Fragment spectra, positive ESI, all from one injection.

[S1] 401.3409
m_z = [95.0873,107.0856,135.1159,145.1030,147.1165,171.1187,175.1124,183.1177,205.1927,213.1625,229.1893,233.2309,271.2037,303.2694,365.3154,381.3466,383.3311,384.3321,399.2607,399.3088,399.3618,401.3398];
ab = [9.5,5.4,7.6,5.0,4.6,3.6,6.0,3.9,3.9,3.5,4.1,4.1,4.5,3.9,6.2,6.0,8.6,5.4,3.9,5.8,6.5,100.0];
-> The ion is C27H45O2+. tR 8.4 min.

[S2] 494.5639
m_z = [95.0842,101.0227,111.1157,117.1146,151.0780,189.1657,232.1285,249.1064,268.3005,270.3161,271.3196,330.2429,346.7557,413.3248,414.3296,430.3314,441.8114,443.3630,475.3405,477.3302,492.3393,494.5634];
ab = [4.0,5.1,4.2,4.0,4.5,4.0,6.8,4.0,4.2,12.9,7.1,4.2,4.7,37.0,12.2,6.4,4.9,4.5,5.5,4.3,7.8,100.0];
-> Fragments with one fitting formula: 101.0227 C4H5O3+. No formula scored well. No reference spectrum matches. tR 7.4 min.

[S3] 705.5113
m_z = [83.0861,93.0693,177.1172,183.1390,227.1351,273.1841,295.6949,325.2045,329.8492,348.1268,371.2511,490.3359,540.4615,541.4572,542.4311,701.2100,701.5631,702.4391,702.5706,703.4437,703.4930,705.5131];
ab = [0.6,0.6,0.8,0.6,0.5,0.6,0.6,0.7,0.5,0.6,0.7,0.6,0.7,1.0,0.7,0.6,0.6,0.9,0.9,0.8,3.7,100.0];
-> Tentative composition C36H74NaO11+. This ion alone may not settle the call. tR 8.2 min.

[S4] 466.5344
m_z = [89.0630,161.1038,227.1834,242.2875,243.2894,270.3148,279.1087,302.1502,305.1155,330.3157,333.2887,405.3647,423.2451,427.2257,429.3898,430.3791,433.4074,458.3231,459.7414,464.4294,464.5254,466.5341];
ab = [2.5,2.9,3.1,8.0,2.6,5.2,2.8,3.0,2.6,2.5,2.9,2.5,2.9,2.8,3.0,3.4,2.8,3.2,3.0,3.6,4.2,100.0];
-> Tentative composition C32H68N+. tR 9.1 min.

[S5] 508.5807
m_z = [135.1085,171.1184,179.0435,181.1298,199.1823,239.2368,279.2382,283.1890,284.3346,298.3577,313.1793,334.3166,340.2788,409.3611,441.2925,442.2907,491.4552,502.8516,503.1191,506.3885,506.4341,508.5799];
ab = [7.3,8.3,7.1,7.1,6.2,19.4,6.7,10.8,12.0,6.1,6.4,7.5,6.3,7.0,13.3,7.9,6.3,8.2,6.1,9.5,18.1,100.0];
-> Tentative composition C35H74N+. A better scan would help confirm this. tR 9.1 min.

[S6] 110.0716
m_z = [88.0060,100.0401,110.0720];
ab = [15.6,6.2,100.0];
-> Tentative composition C5H8N3+. A better scan would help confirm this. tR 9.2 min.

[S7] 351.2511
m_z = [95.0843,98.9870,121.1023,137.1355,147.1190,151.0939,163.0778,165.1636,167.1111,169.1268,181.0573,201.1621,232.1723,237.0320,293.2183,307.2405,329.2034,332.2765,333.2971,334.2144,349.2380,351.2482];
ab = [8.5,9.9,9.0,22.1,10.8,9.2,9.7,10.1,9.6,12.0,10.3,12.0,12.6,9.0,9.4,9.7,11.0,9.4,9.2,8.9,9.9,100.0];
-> The ion is C19H36NaO4+. This ion alone may not settle the call. tR 7.0 min.

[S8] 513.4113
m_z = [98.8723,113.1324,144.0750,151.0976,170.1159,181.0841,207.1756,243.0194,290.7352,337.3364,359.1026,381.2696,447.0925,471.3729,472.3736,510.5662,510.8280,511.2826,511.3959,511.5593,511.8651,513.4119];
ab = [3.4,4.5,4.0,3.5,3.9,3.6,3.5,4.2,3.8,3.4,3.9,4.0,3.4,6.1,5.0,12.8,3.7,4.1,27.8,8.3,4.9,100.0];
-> Tentative composition C28H58NaO6+. This ion alone may not settle the call. tR 8.9 min.

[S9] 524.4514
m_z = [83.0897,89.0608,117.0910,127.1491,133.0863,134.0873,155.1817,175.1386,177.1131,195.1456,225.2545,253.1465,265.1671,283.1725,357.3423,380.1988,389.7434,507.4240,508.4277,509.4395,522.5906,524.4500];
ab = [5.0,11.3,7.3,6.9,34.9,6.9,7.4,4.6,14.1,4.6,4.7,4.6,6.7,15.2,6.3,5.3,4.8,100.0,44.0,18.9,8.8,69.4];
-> Tentative composition C28H62NO7+. tR 8.2 min.
Candidates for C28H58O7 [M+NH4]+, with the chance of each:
- CCCCCCCCCCCCCCCCOCCOCCOCCOCCOCCOCCO, p=0.45
- not listed, p=0.55
Peaks:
- 117.0910 C6H13O2+
- 127.1491 C9H19+
- 507.4240 C28H59O7+ loss of NH3
- 524.4500 C28H62NO7+ precursor

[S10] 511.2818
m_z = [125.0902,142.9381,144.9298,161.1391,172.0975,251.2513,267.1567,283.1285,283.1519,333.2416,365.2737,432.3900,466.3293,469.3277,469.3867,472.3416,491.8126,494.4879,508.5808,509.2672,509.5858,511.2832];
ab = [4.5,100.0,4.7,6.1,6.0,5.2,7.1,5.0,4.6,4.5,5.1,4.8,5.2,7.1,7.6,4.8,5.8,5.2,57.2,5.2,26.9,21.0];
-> Fragments with one fitting formula: 172.0975 C8H14NO3+, 161.1391 C6H17N4O+. No formula scored well. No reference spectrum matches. tR 9.6 min.

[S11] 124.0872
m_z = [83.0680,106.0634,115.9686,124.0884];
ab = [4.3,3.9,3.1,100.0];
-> C6H10N3+; most likely C6H9N3 as [M+H]+. No structure assigned. tR 8.2 min.

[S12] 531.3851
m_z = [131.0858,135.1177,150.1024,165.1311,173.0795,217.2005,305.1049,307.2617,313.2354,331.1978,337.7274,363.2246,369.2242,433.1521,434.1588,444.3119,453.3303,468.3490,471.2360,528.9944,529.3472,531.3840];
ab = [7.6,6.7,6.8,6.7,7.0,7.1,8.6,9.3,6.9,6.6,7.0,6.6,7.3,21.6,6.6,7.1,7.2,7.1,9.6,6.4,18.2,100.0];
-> Tentative composition C27H56NaO8+. This ion alone may not settle the call. tR 7.3 min.

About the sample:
Sample origin: Homo sapiens
Instrument: maXis
Preparation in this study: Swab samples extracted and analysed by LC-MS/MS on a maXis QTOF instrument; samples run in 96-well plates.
Material: skin of right hand
Project: Amazon skin and environmental samples
Tags: Amazon, skin, environment
